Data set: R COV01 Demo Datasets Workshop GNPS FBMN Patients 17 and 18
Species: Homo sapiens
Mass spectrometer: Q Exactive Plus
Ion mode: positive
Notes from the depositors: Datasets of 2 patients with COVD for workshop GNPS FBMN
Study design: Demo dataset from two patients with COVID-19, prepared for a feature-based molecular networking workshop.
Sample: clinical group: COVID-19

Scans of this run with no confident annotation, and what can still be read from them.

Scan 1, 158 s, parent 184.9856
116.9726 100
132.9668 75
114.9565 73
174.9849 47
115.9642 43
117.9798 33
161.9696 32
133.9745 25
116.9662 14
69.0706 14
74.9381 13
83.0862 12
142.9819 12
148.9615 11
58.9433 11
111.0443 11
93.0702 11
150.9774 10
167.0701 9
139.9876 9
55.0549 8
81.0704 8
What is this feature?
Reads as inorganic or metal-containing ion.

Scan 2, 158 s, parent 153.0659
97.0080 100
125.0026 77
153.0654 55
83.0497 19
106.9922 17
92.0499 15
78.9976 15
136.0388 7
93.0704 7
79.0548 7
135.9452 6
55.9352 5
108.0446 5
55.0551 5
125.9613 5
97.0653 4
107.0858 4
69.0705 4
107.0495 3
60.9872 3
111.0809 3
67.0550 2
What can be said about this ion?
Ion formula C7H9N2O2+; adduct and structure open. Much of the strong signal is not assigned to this ion.

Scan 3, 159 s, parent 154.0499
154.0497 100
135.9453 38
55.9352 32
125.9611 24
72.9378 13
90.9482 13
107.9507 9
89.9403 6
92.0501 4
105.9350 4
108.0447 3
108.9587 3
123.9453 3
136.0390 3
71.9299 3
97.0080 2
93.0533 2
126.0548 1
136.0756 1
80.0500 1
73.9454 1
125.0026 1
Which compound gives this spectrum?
Ion formula probably C7H8NO3+.

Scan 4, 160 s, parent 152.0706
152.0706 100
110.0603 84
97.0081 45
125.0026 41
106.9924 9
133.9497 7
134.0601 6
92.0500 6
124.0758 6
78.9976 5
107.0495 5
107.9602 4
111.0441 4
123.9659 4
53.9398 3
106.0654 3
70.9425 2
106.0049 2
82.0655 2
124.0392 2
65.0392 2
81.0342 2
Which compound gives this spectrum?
[M+H]+ of C8H9NO2; a weak lead is Acetaminophen, CC(=O)Nc1ccc(O)cc1 or something close to it.

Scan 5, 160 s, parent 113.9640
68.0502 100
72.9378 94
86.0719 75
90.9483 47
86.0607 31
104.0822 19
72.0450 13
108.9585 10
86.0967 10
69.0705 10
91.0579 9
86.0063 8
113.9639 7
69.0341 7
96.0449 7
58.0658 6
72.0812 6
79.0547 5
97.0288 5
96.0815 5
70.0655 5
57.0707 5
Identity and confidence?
Likely iron adduct ion: FeC2H4NO+.

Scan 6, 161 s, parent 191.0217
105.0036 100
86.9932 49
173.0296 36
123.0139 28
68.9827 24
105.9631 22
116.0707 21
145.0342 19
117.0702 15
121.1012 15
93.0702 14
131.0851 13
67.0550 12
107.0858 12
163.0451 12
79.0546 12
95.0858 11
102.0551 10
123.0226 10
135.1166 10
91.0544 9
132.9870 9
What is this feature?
Ion formula probably C7H8KN2O2+. This ion alone may not settle the call. Much of the strong signal is not assigned to this ion.

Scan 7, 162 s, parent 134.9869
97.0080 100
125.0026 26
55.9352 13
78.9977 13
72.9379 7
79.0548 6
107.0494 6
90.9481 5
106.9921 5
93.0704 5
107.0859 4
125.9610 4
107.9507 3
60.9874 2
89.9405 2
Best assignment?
No confident match or formula.

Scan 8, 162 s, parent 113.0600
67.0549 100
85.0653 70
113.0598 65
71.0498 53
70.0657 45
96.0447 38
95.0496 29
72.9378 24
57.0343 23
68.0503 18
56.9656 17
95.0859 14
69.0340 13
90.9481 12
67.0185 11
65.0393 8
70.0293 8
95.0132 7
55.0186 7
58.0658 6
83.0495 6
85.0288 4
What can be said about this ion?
Neutral losses: H2O to 95.0496, CO to 85.0653, C2H2O to 71.0498, CH2O2 to 67.0549. By mass alone: 95.0496 C6H7O+, 85.0653 C5H9O+, 83.0495 C5H7O+, 71.0498 C4H7O+, 70.0293 C3H4NO+, 69.0340 C4H5O+, 67.0549 C5H7+, 67.0185 C4H3O+, 65.0393 C5H5+.

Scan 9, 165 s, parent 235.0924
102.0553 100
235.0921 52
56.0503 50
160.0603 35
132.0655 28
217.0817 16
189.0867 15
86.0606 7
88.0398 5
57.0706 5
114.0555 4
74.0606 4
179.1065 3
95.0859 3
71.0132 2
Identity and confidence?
[M+H]+ of C8H14N2O6; best candidate, uncertain: Ethylenediaminetriacetic acid, O=C(O)CNCCN(CC(=O)O)CC(=O)O.
Fragment ions: m/z 56.0503 C3H6N+ | m/z 57.0706 C4H9+ | m/z 74.0606 C3H8NO+ | m/z 86.0606 C4H8NO+ | m/z 88.0398 C3H6NO2+ | m/z 102.0553 C4H8NO2+ | m/z 114.0555 C5H8NO2+ | m/z 132.0655 C5H10NO3+ | m/z 160.0603 C6H10NO4+ (loss of C2H5NO2) | m/z 189.0867 C7H13N2O4+ (loss of CH2O2) | m/z 217.0817 C8H13N2O5+ (loss of H2O) | m/z 235.0921 C8H15N2O6+ (precursor)
Ranked candidates for C8H14N2O6 [M+H]+: 0.62 Ethylenediaminetriacetic acid, O=C(O)CNCCN(CC(=O)O)CC(=O)O | 0.38 something else

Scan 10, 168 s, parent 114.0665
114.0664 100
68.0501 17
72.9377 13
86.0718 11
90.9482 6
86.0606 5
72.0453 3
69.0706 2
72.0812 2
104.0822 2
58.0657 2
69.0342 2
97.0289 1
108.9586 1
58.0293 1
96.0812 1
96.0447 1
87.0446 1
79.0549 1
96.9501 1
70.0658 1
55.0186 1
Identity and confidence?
Ion formula probably C4H8N3O+.

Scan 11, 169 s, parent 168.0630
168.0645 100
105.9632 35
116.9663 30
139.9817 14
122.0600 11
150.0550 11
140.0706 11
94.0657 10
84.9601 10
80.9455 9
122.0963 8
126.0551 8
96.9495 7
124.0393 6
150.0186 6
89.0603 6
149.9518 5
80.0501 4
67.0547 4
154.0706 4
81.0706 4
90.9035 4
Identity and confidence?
Ion formula C6H11NNaO3+; adduct and structure open. This ion alone may not settle the call.

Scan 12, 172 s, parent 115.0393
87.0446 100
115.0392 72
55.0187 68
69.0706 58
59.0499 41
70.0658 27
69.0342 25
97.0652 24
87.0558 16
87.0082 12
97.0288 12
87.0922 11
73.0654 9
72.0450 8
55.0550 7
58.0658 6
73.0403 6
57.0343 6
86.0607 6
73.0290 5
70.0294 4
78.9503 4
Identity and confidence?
Neutral losses: CO to 87.0446, C2H4 to 87.0082, CH2O2 to 69.0342, C2H4O2 to 55.0187. By mass alone: 97.0288 C5H5O2+, 87.0446 C4H7O2+, 87.0082 C3H3O3+, 73.0403 C2H5N2O+, 69.0342 C4H5O+.

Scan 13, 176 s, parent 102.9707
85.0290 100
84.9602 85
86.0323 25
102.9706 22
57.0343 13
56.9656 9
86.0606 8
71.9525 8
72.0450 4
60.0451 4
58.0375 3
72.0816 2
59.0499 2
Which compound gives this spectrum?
Neutral losses: H2O to 84.9602.

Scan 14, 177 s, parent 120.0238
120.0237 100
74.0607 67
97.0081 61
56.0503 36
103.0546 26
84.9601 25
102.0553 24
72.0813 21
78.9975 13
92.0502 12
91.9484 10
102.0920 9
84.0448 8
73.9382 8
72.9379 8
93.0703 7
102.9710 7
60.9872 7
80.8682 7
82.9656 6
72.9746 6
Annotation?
No confident match or formula.

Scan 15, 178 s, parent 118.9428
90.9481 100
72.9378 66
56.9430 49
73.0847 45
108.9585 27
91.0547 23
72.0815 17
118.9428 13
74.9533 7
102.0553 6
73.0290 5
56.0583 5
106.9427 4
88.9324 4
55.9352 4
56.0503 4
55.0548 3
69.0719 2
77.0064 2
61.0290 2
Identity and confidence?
Reads as inorganic or metal-containing ion.

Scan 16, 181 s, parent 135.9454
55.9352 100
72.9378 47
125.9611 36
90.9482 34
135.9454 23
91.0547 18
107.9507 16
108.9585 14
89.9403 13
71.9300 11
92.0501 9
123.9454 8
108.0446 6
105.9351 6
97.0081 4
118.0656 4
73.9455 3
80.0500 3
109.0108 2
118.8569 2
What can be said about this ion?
Reads as inorganic or metal-containing ion.

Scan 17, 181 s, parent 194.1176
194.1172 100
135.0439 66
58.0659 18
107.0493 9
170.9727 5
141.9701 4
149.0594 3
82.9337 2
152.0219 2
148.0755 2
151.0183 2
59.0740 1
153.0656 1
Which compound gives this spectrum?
[M]+ of C11H16NO2; a weak lead is (4-carboxyphenyl)methyl-trimethylazanium, C[N+](C)(C)Cc1ccc(C(=O)O)cc1 or something close to it.
Fragment ions: m/z 58.0659 C3H8N+ | m/z 107.0493 C7H7O+ (loss of C4H9NO) | m/z 135.0439 C8H7O2+ (loss of C3H9N) | m/z 149.0594 C9H9O2+ (loss of C2H7N) | m/z 194.1172 C11H16NO2+ (precursor)
Ranked candidates for C11H16NO2 [M]+: 0.39 (4-carboxyphenyl)methyl-trimethylazanium, C[N+](C)(C)Cc1ccc(C(=O)O)cc1 | 0.06 (3-carboxyphenyl)methyl-trimethylazanium, C[N+](C)(C)Cc1cccc(C(=O)O)c1 | 0.55 something else

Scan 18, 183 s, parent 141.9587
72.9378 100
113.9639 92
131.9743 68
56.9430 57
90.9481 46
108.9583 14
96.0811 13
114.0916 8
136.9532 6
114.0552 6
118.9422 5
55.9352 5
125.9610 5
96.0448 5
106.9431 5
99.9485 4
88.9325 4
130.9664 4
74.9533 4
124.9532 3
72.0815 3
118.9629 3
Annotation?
Reads as inorganic or metal-containing ion.

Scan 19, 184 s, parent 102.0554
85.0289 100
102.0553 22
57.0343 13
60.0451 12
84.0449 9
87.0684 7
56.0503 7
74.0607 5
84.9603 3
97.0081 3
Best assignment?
Ion C4H8NO2+, likely [M+H]+ of C4H7NO2; structure open.
Fragment ions: m/z 56.0503 C3H6N+ (loss of CH2O2) | m/z 57.0343 C3H5O+ (loss of CH3NO) | m/z 60.0451 C2H6NO+ (loss of C2H2O) | m/z 74.0607 C3H8NO+ (loss of CO) | m/z 84.0449 C4H6NO+ (loss of H2O) | m/z 85.0289 C4H5O2+ (loss of NH3) | m/z 102.0553 C4H8NO2+ (precursor)
Ranked candidates for C4H7NO2 [M+H]+: 0.26 Acetoacetamide, CC(=O)CC(N)=O | 0.74 something else

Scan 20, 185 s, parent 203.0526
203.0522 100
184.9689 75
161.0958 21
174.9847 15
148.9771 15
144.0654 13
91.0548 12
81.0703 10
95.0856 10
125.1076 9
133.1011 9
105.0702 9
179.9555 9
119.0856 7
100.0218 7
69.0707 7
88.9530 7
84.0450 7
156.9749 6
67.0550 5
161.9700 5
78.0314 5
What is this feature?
By mass alone: 105.0702 C8H9+, 91.0548 C7H7+, 84.0450 C4H6NO+. Possible markers: 91.0548 (benzyl or tropylium).

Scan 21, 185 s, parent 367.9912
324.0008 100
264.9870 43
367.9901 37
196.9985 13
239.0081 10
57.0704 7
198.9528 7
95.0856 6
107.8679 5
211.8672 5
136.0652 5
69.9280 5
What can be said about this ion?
Likely iron adduct ion: FeC9H14NO11+.

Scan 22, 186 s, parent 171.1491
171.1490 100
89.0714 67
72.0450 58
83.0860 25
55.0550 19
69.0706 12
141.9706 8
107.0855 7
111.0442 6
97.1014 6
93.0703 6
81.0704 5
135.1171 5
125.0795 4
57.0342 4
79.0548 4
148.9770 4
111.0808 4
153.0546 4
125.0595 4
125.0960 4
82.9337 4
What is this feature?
[M+H]+ of C9H18N2O; best candidate, uncertain: 3-Cyclohexyl-1,1-dimethylurea, CN(C)C(=O)NC1CCCCC1.
Fragment ions: m/z 55.0550 C4H7+ | m/z 57.0342 C3H5O+ | m/z 69.0706 C5H9+ | m/z 72.0450 C3H6NO+ (loss of C6H13N) | m/z 79.0548 C6H7+ (loss of C3H12N2O) | m/z 81.0704 C6H9+ (loss of C3H10N2O) | m/z 83.0860 C6H11+ (loss of C3H8N2O) | m/z 89.0714 C3H9N2O+ (loss of C6H10) | m/z 93.0703 C7H9+ (loss of C2H10N2O) | m/z 97.1014 C7H13+ (loss of C2H6N2O) | m/z 107.0855 C8H11+ (loss of CH8N2O) | m/z 111.0808 C7H11O+ (loss of C2H8N2) | m/z 125.0960 C8H13O+ (loss of CH6N2) | m/z 171.1490 C9H19N2O+ (precursor)
Ranked candidates for C9H18N2O [M+H]+: 0.60 3-Cyclohexyl-1,1-dimethylurea, CN(C)C(=O)NC1CCCCC1 | 0.40 something else
